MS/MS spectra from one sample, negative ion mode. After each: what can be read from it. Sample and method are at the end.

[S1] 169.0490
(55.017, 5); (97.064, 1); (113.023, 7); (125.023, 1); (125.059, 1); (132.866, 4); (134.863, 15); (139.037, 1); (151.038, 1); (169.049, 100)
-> Ion formula probably C8H9O4-. Retention 1.5 min. CE 30.

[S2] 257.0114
(162.030, 12) <C9H6O3-•>; (177.018, 100) <C9H5O4- loss of CH4O2S>; (177.054, 97) <C10H9O3- loss of SO3>; (257.011, 27) <precursor>
-> Ion formula probably C10H9O6S-. The spectrum may be mixed. Retention 1.1 min. CE 30.

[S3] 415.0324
(135.044, 6) <C8H7O2->; (137.023, 3); (161.023, 49) <C9H5O3->; (173.044, 4); (179.033, 7) <C9H7O4->; (335.076, 100) <C16H15O8- loss of SO3>; (415.033, 28) <precursor>
-> Ion formula probably C16H15O11S-. Retention 1.5 min. CE 30.
Structure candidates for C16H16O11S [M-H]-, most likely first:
  O=C(C=Cc1ccc(O)c(O)c1)OC1CC(C(=O)O)=CC(O)C1OS(=O)(=O)O: 27%
  none of these: 73%

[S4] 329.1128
(55.948, 7); (122.059, 11) <C7H8NO->; (150.055, 45) <C8H8NO2->; (160.039, 9) <C9H6NO2->; (205.087, 11) <C15H11N-•>; (249.075, 100) <C13H13O5- loss of C4H4N2>; (255.106, 8)
-> Ion formula probably C17H17N2O5-. A better scan would help confirm this. Retention 1.2 min. CE 30.

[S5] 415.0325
(135.043, 7) <C8H7O2->; (161.023, 42) <C9H5O3->; (173.043, 5) <C7H9O5->; (179.033, 9) <C9H7O4->; (335.076, 100) <C16H15O8- loss of SO3>; (415.032, 30) <precursor>
-> Ion formula probably C16H15O11S-. Retention 1.6 min. CE 30.
Structure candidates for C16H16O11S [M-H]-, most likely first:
  O=C(C=Cc1ccc(O)c(O)c1)OC1CC(C(=O)O)=CC(O)C1OS(=O)(=O)O: 27%
  none of these: 73%

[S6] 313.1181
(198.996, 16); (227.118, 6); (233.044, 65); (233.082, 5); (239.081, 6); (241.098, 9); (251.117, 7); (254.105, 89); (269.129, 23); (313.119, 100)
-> Composition C17H17N2O4-; not identified further. Retention 1.2 min. CE 30.

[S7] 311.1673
(183.010, 7) <C8H7O3S->; (231.065, 3); (311.167, 100) <precursor>
-> Likely formula C17H28O3S ([M-H]-, ion C17H27O3S-). A better scan would help confirm this. Retention 1.3 min. CE 30.
Structure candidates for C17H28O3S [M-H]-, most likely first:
  4-undecan-2-ylbenzenesulfonic acid, CCCCCCCCCC(C)c1ccc(S(=O)(=O)O)cc1: 17%
  none of these: 83%

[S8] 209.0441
(137.059, 8) <C8H9O2- loss of C2O3>; (165.053, 15) <C9H9O3- loss of CO2>; (175.866, 2); (209.044, 100) <precursor>
-> Likely formula C10H10O5 ([M-H]-, ion C10H9O5-). Retention 1.4 min. CE 30.
Structure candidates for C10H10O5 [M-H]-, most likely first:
  5,5-dimethyl-4-oxo-7H-furo[2,3-c]pyran-3-carboxylic acid, CC1(C)OCc2occ(C(=O)O)c2C1=O: 12%
  Alcanivorone, CC(=Cc1cc(O)c(=O)oc1C)C(=O)O: 5%
  6-Formyl-2,3-dimethoxybenzoic acid, COc1ccc(C=O)c(C(=O)O)c1OC: 5%
  none of these: 78%

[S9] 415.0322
(135.043, 5) <C8H7O2->; (137.023, 4) <C7H5O3->; (161.023, 65) <C9H5O3->; (179.033, 6) <C9H7O4->; (335.076, 100) <C16H15O8- loss of SO3>; (415.032, 29) <precursor>
-> Ion formula probably C16H15O11S-. Retention 1.4 min. CE 30.
Structure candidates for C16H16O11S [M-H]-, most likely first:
  O=C(C=Cc1ccc(O)c(O)c1)OC1CC(C(=O)O)=CC(O)C1OS(=O)(=O)O: 27%
  none of these: 73%

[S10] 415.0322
(135.043, 5) <C8H7O2->; (161.023, 17) <C9H5O3->; (173.044, 28) <C7H9O5->; (179.033, 10) <C9H7O4->; (335.076, 100) <C16H15O8- loss of SO3>; (415.032, 34) <precursor>
-> Ion formula probably C16H15O11S-. Retention 1.5 min. CE 30.
Structure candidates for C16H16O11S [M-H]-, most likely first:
  O=C(C=Cc1ccc(O)c(O)c1)OC1CC(C(=O)O)=CC(O)C1OS(=O)(=O)O: 27%
  none of these: 73%

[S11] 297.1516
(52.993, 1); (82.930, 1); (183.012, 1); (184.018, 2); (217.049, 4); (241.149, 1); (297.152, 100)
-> Ion formula probably C16H25O3S-. A better scan would help confirm this. Retention 1.4 min. CE 30.

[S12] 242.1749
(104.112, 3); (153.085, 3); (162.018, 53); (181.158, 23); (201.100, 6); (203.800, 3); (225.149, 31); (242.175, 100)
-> Likely formula C13H25NO3 ([M-H]-, ion C13H24NO3-). Retention 1.5 min. CE 30.

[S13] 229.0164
(149.023, 18) <C8H5O3- loss of CH4O2S>; (149.059, 100) <C9H9O2- loss of SO3>; (229.016, 41) <precursor>
-> Ion formula probably C9H9O5S-. Retention 1.0 min. CE 30.
Structure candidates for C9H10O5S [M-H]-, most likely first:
  4-vinylguaiacol sulfate, C=Cc1ccc(OS(=O)(=O)O)c(OC)c1: 7%
  4'-hydroxypropiophenone sulfate, CCC(=O)c1ccc(OS(=O)(=O)O)cc1: 3%
  none of these: 90%

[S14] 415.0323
(135.043, 35) <C8H7O2->; (161.023, 97) <C9H5O3->; (179.033, 9) <C9H7O4->; (253.001, 5) <C7H9O8S->; (335.076, 100) <C16H15O8- loss of SO3>; (415.032, 79) <precursor>
-> Ion formula probably C16H15O11S-. Retention 1.3 min. CE 30.

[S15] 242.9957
(79.956, 4); (157.849, 3); (163.038, 100) <C9H7O3- loss of SO3>; (191.984, 4); (199.885, 8); (242.995, 28) <precursor>
-> Likely formula C9H8O6S ([M-H]-, ion C9H7O6S-). Retention 1.2 min. CE 30.
Structure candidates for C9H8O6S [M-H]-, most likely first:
  O=C1OC(=O)C2C3C=CC(C12)C3S(=O)(=O)O: 22%
  4-Hydroxycinnamic acid sulfate, O=C(O)C=Cc1ccc(OS(=O)(=O)O)cc1: 10%
  none of these: 68%

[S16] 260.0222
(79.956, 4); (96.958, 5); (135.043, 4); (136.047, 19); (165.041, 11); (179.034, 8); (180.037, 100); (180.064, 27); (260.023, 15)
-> Likely formula C9H11NO6S ([M-H]-, ion C9H10NO6S-). Some main peaks are unassigned, so the spectrum may be mixed. The spectrum may be mixed. Retention 1.6 min. CE 30.

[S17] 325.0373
(123.043, 3); (199.048, 9); (245.081, 100) <C14H13O4- loss of SO3>; (267.895, 4); (307.088, 3); (325.038, 72) <precursor>
-> Likely formula C14H14O7S ([M-H]-, ion C14H13O7S-). A better scan would help confirm this. Retention 1.3 min. CE 30.

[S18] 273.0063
(193.017, 3); (193.049, 100) <C10H9O4- loss of SO3>; (201.966, 3); (273.007, 32) <precursor>
-> Likely formula C10H10O7S ([M-H]-, ion C10H9O7S-). Retention 1.2 min. CE 30.
Structure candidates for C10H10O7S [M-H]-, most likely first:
  ferulic acid 4-sulfate, COc1cc(C=CC(=O)O)ccc1OS(=O)(=O)O: 27%
  methyl 3-(4-hydroxy-3-sulfooxyphenyl)prop-2-enoate, COC(=O)C=Cc1ccc(O)c(OS(=O)(=O)O)c1: 6%
  methyl 3-(3-hydroxy-4-sulfooxyphenyl)prop-2-enoate, COC(=O)C=Cc1ccc(OS(=O)(=O)O)c(O)c1: 3%
  Isoferulic acid 3-sulfate, COc1ccc(C=CC(=O)O)cc1OS(=O)(=O)O: 3%
  none of these: 61%

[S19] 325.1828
(183.010, 6) <C8H7O3S->; (245.081, 1); (325.183, 100) <precursor>
-> Likely formula C18H30O3S ([M-H]-, ion C18H29O3S-). Class: Benzene and substituted derivatives. A better scan would help confirm this. Retention 1.3 min. CE 30.
Structure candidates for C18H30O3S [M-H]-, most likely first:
  Dodecylbenzenesulfonic acid, CCCCCCCCCCCCc1ccc(S(=O)(=O)O)cc1: 30%
  4-dodecan-2-ylbenzenesulfonic acid, CCCCCCCCCCC(C)c1ccc(S(=O)(=O)O)cc1: 8%
  4-dodecan-3-ylbenzenesulfonic acid, CCCCCCCCCC(CC)c1ccc(S(=O)(=O)O)cc1: 6%
  4-(4,6,8-trimethylnonan-2-yl)benzenesulfonic acid, CC(C)CC(C)CC(C)CC(C)c1ccc(S(=O)(=O)O)cc1: 5%
  3-dodecylbenzenesulfonic acid, CCCCCCCCCCCCc1cccc(S(=O)(=O)O)c1: 4%
  none of these: 47%

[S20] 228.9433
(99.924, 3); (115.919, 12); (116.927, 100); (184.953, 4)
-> Reads as inorganic or metal-containing ion. Retention 1.7 min. CE 30.

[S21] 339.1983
(183.011, 1) <C8H7O3S->; (184.019, 2) <C8H8O3S-•>; (339.198, 100) <precursor>
-> Likely formula C19H32O3S ([M-H]-, ion C19H31O3S-). Retention 1.3 min. CE 30.

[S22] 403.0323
(135.043, 17) <C8H7O2->; (161.023, 40) <C9H5O3->; (161.043, 5) <C6H9O5->; (179.034, 16) <C9H7O4->; (323.076, 100) <C15H15O8- loss of SO3>; (403.032, 26) <precursor>
-> Ion formula probably C15H15O11S-. Retention 1.4 min. CE 30.
Structure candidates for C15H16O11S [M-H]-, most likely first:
  O=C(C=Cc1ccc(O)c(O)c1)OCC(O)C1CC(OS(=O)(=O)O)C(=O)O1 (in silico): 7%
  O=C(C=Cc1ccc(O)c(O)c1)OCC(OS(=O)(=O)O)C1CC(O)C(=O)O1 (in silico): 3%
  none of these: 90%

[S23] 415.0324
(135.043, 6) <C8H7O2->; (161.023, 28) <C9H5O3->; (173.044, 21) <C7H9O5->; (179.034, 9) <C9H7O4->; (335.076, 100) <C16H15O8- loss of SO3>; (415.032, 32) <precursor>
-> Ion formula probably C16H15O11S-. Retention 1.6 min. CE 30.
Structure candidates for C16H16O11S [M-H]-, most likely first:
  O=C(C=Cc1ccc(O)c(O)c1)OC1CC(C(=O)O)=CC(O)C1OS(=O)(=O)O: 27%
  none of these: 73%

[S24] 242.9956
(163.038, 100) <C9H7O3- loss of SO3>; (242.994, 34) <precursor>
-> Likely formula C9H8O6S ([M-H]-, ion C9H7O6S-). Retention 1.3 min. CE 30.

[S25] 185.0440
(97.064, 100) <C6H9O- loss of C2O4>; (113.023, 44) <C5H5O3- loss of C3H4O2>; (141.054, 6) <C7H9O3- loss of CO2>; (185.044, 16) <precursor>
-> Likely formula C8H10O5 ([M-H]-, ion C8H9O5-). Retention 1.6 min. CE 30.
Structure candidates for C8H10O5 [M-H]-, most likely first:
  3-(2,6-dioxooxan-3-yl)propanoic acid, O=C(O)CCC1CCC(=O)OC1=O: 9%
  7-oxabicyclo[4.1.0]heptane-1,6-dicarboxylic acid, O=C(O)C12CCCCC1(C(=O)O)O2: 4%
  none of these: 87%

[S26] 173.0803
(111.080, 100) <C7H11O- loss of CH2O3>; (129.090, 5) <C7H13O2- loss of CO2>; (173.080, 64) <precursor>
-> [M-H]- of C8H14O4, probably Suberic acid, O=C(O)CCCCCCC(=O)O. Retention 1.6 min. CE 30.
Structure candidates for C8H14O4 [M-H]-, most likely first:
  Suberic acid, O=C(O)CCCCCCC(=O)O: 81%
  none of these: 19%

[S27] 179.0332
(135.043, 100) <C8H7O2- loss of CO2>; (179.033, 32) <precursor>
-> Likely formula C9H8O4 ([M-H]-, ion C9H7O4-). A better scan would help confirm this. Retention 1.7 min. CE 30.

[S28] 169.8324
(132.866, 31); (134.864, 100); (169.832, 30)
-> Reads as inorganic or metal-containing ion. Retention 1.2 min. CE 30.

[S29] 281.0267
(85.028, 33) <C4H5O2->; (129.018, 100) <C5H5O4->
-> Ion formula probably C10H10NaO8-. This ion alone may not settle the call. Retention 1.7 min. CE 30.

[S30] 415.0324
(135.044, 6) <C8H7O2->; (161.023, 17) <C9H5O3->; (173.044, 24) <C7H9O5->; (179.033, 10) <C9H7O4->; (335.076, 100) <C16H15O8- loss of SO3>; (415.032, 37) <precursor>
-> Ion formula probably C16H15O11S-. Retention 1.7 min. CE 30.
Structure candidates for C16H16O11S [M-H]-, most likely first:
  O=C(C=Cc1ccc(O)c(O)c1)OC1CC(C(=O)O)=CC(O)C1OS(=O)(=O)O: 27%
  none of these: 73%

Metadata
Source: Homo sapiens
Acquired on: Thermo Q Exactive Plus Orbitrap
Study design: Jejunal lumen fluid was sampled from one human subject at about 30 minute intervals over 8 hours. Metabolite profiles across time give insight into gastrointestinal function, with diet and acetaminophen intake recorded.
Sample: method: HILIC, negative mode; material: jejunum lumen supernatant; time: time point 14; factor: Time point 14
Study: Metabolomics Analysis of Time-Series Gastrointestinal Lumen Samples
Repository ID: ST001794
